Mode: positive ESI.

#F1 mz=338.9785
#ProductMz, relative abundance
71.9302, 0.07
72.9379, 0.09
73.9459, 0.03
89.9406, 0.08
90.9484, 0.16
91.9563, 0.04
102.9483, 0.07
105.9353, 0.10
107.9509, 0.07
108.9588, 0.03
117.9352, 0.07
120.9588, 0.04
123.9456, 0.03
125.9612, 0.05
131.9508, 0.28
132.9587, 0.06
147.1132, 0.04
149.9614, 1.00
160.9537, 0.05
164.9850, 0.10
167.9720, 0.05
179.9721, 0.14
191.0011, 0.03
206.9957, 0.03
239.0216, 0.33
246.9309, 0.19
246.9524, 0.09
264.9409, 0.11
Likely inorganic or metal-containing ion. It comes off at 18 s.

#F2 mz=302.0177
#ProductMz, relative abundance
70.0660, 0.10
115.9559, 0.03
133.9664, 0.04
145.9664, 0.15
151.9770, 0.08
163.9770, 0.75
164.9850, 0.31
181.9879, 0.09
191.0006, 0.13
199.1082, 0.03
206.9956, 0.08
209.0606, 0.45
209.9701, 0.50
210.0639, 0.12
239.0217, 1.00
Likely inorganic or metal-containing ion. It comes off at 18 s.

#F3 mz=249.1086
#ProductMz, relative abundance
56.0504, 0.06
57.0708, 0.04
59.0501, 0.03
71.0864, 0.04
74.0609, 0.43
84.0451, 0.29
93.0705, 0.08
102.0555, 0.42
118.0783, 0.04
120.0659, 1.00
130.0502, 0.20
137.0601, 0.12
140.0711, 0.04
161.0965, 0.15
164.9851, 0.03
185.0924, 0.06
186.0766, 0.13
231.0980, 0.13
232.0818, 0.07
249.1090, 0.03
Likely gamma-glutamylthreonine, CC(O)C(NC(=O)CCC(N)C(=O)O)C(=O)O (C9H16N2O6, [M+H]+). Likely class: Carboxylic acids and derivatives. It comes off at 45 s.
Peak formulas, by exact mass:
- 56.0504 C3H6N+
- 71.0864 C5H11+
- 74.0609 C3H8NO+
- 84.0451 C4H6NO+
- 93.0705 C7H9+
- 102.0555 C4H8NO2+
- 120.0659 C4H10NO3+
- 130.0502 C5H8NO3+
- 137.0601 C8H9O2+
- 185.0924 C8H13N2O3+
- 186.0766 C8H12NO4+
- 231.0980 C9H15N2O5+
- 232.0818 C9H14NO6+
- 249.1090 C9H17N2O6+ precursor
Ranked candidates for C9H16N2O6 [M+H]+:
- gamma-glutamylthreonine, CC(O)C(NC(=O)CCC(N)C(=O)O)C(=O)O: 76%
- not listed: 24%

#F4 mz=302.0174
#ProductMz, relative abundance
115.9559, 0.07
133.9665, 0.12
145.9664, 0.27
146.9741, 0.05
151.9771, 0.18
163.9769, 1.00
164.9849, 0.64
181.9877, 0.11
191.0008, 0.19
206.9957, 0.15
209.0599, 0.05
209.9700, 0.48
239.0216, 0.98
Likely inorganic or metal-containing ion. It comes off at 65 s.

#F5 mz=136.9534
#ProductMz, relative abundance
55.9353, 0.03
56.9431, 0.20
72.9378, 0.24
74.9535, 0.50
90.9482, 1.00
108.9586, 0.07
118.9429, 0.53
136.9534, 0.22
Likely inorganic or metal-containing ion. It comes off at 81 s.

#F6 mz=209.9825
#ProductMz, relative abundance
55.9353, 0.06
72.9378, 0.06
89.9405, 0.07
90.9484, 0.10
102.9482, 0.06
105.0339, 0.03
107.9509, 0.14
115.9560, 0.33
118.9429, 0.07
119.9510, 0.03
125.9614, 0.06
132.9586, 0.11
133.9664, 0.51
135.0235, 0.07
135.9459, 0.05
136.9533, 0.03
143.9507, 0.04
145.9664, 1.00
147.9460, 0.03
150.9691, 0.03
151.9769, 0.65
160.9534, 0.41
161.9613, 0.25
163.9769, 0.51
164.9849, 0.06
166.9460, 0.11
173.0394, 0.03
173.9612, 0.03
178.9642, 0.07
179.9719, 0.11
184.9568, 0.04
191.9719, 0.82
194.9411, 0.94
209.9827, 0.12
Likely inorganic or metal-containing ion. It comes off at 89 s.

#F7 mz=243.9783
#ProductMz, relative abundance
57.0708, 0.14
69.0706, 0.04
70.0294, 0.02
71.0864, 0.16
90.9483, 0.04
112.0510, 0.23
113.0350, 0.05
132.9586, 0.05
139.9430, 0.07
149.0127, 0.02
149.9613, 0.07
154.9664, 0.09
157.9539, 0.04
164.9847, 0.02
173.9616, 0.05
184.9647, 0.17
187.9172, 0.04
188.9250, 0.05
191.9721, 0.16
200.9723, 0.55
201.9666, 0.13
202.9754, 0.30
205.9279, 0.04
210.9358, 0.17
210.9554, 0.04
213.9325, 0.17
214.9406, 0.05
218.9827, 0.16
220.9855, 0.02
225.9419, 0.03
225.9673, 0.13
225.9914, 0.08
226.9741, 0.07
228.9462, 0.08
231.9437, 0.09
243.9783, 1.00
Likely inorganic or metal-containing ion. It comes off at 103 s.

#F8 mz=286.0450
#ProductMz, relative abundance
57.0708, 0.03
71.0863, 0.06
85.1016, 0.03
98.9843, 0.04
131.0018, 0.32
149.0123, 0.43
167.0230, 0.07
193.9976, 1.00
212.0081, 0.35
Likely metal adduct ion. It comes off at 332 s.

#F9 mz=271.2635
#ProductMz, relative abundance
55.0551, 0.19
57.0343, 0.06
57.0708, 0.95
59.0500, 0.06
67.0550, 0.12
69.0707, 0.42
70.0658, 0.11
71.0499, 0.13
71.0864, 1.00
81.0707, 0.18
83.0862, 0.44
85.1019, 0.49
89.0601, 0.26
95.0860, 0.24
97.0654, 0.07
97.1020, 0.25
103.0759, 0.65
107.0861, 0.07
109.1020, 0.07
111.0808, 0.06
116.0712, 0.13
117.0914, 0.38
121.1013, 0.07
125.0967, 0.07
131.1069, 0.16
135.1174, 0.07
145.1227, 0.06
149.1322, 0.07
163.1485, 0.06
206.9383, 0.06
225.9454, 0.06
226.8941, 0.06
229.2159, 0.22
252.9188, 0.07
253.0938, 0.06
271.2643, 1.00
By mass alone: 103.0759 C5H11O2+, 97.1020 C7H13+, 89.0601 C4H9O2+, 85.1019 C6H13+, 83.0862 C6H11+, 71.0864 C5H11+, 71.0499 C4H7O+, 70.0658 C4H8N+, 69.0707 C5H9+, 67.0550 C5H7+, 59.0500 C3H7O+, 57.0708 C4H9+, 57.0343 C3H5O+, 55.0551 C4H7+. It comes off at 348 s.

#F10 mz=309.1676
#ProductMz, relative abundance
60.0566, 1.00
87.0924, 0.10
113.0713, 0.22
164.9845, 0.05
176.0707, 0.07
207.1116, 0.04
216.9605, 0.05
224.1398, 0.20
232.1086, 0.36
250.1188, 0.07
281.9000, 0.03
Tentative formulas, best first: C13H21N6O3+ 0.18. By mass alone: 113.0713 C5H9N2O+, 87.0924 C4H11N2+. It comes off at 354 s.

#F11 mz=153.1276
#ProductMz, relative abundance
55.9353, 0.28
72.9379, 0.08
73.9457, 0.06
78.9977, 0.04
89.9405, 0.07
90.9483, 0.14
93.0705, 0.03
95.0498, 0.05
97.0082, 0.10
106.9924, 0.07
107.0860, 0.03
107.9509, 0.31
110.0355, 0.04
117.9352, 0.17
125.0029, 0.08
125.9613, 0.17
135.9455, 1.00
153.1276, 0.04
Ion formula C10H17O+; adduct and structure open. Another ion of the same compound would help confirm this. Much of the strong signal is not assigned to this ion. It comes off at 360 s.

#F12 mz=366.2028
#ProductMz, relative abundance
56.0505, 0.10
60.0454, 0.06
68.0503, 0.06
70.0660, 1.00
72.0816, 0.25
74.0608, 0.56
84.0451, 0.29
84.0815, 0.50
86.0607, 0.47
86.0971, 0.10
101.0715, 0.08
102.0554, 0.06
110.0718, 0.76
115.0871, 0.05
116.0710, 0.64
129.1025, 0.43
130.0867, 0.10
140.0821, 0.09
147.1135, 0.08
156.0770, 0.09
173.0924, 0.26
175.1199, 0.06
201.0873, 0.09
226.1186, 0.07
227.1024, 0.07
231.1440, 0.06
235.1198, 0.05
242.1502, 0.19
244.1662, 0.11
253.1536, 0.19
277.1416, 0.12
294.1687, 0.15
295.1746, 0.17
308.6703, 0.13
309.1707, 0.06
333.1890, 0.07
Ion formula probably C18H28N3O5+. It comes off at 394 s.
Peak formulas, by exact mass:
- 56.0505 C3H6N+
- 60.0454 C2H6NO+
- 68.0503 C4H6N+
- 70.0660 C4H8N+
- 72.0816 C4H10N+
- 74.0608 C3H8NO+
- 84.0451 C4H6NO+
- 84.0815 C5H10N+
- 86.0607 C4H8NO+
- 86.0971 C5H12N+
- 101.0715 C4H9N2O+
- 102.0554 C4H8NO2+
- 110.0718 C5H8N3+
- 115.0871 C5H11N2O+
- 116.0710 C5H10NO2+
- 129.1025 C6H13N2O+
- 130.0867 C6H12NO2+
- 140.0821 C6H10N3O+
- 147.1135 C6H15N2O2+
- 156.0770 C6H10N3O2+
- 173.0924 C7H13N2O3+
- 201.0873 C8H13N2O4+
- 226.1186 C10H16N3O3+
- 242.1502 C11H20N3O3+
- 244.1662 C11H22N3O3+
- 309.1707 C17H25O5+

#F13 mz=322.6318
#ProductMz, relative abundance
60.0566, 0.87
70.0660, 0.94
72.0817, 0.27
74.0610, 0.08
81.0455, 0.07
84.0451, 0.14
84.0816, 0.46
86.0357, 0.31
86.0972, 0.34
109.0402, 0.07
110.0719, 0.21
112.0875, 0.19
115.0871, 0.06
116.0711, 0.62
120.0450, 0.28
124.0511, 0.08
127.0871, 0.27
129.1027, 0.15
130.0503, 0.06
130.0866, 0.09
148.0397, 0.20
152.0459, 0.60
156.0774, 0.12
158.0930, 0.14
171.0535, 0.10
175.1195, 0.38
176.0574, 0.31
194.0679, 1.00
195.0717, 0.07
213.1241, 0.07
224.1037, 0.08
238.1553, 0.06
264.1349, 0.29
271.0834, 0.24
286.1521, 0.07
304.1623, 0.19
By mass alone: 116.0711 C5H10NO2+, 115.0871 C5H11N2O+, 109.0402 C5H5N2O+, 86.0972 C5H12N+, 84.0816 C5H10N+, 84.0451 C4H6NO+, 81.0455 C4H5N2+, 74.0610 C3H8NO+, 72.0817 C4H10N+, 70.0660 C4H8N+. It comes off at 415 s.

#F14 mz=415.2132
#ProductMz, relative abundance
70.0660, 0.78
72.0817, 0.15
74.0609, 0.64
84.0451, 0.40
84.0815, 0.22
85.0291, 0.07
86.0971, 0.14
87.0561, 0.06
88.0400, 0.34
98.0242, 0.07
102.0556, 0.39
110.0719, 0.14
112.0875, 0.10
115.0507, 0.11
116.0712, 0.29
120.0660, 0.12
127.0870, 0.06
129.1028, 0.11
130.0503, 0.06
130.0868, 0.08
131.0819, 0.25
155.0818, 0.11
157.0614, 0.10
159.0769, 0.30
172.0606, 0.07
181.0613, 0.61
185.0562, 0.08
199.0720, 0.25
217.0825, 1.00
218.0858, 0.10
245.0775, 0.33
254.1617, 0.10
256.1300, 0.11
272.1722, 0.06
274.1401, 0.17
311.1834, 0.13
By mass alone: 159.0769 C6H11N2O3+, 157.0614 C6H9N2O3+, 131.0819 C5H11N2O2+, 130.0503 C5H8NO3+, 129.1028 C6H13N2O+, 120.0660 C4H10NO3+, 116.0712 C5H10NO2+, 115.0507 C4H7N2O2+, 102.0556 C4H8NO2+, 98.0242 C4H4NO2+, 88.0400 C3H6NO2+, 87.0561 C3H7N2O+, 86.0971 C5H12N+, 85.0291 C4H5O2+, 84.0815 C5H10N+, 84.0451 C4H6NO+, 74.0609 C3H8NO+, 72.0817 C4H10N+, 70.0660 C4H8N+. It comes off at 419 s.

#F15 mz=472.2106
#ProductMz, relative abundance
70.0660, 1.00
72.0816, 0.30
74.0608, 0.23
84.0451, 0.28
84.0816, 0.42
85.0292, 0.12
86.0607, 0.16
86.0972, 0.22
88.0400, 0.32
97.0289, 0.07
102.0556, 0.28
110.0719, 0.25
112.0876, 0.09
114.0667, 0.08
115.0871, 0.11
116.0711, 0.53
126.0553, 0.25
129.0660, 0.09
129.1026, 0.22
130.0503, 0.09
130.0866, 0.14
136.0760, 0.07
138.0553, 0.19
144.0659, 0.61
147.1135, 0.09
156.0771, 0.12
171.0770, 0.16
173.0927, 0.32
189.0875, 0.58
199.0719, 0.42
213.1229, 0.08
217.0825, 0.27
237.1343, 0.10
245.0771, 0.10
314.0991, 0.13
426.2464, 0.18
By mass alone: 173.0927 C7H13N2O3+, 171.0770 C7H11N2O3+, 156.0771 C6H10N3O2+, 147.1135 C6H15N2O2+, 144.0659 C6H10NO3+, 130.0503 C5H8NO3+, 129.0660 C5H9N2O2+, 116.0711 C5H10NO2+, 115.0871 C5H11N2O+, 114.0667 C4H8N3O+, 102.0556 C4H8NO2+, 97.0289 C5H5O2+, 88.0400 C3H6NO2+, 86.0972 C5H12N+, 86.0607 C4H8NO+, 85.0292 C4H5O2+, 84.0816 C5H10N+, 84.0451 C4H6NO+, 74.0608 C3H8NO+, 72.0816 C4H10N+, 70.0660 C4H8N+. It comes off at 425 s.

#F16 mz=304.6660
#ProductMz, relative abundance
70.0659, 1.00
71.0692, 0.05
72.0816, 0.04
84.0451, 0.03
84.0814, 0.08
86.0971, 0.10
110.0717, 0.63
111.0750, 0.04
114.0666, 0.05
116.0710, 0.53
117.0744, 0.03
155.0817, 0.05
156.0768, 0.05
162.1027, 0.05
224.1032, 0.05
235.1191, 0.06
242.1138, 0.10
By mass alone: 86.0971 C5H12N+, 84.0814 C5H10N+, 70.0659 C4H8N+. It comes off at 433 s.

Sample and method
Source given for the study: C57BL/6
Acquired on: Q-Exactive
Preparation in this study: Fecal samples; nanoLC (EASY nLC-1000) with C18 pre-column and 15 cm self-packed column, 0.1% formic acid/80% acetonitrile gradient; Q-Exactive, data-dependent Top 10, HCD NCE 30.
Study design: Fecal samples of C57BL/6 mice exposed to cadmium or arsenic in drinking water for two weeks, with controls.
Sample metadata: method: nanoLC Q-Exactive positive DDA
Title: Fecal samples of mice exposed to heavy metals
